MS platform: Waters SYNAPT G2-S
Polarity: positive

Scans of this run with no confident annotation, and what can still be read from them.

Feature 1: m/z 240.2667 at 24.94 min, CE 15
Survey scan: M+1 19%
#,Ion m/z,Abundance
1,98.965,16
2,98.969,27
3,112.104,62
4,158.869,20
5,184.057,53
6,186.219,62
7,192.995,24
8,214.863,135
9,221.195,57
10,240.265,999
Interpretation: Composition C16H34N+; not identified further. May be an in-source fragment.

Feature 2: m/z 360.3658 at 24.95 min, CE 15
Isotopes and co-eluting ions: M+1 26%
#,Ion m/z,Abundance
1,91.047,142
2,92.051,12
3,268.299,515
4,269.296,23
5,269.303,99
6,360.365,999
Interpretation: [M]+ of C25H46N; probably Cetalkonium, CCCCCCCCCCCCCCCC[N+](C)(C)Cc1ccccc1 or a near isomer. Class: Benzene and substituted derivatives. This scan alone may not settle the call. Estimated probability 0.81.
Ranked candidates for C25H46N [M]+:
- Cetalkonium, CCCCCCCCCCCCCCCC[N+](C)(C)Cc1ccccc1 81%
- not listed 19%

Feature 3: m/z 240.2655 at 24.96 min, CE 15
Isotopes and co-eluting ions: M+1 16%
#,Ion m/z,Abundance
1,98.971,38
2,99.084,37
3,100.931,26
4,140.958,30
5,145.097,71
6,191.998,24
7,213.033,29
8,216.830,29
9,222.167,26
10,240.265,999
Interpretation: Composition C16H34N+; not identified further. May be an in-source fragment.
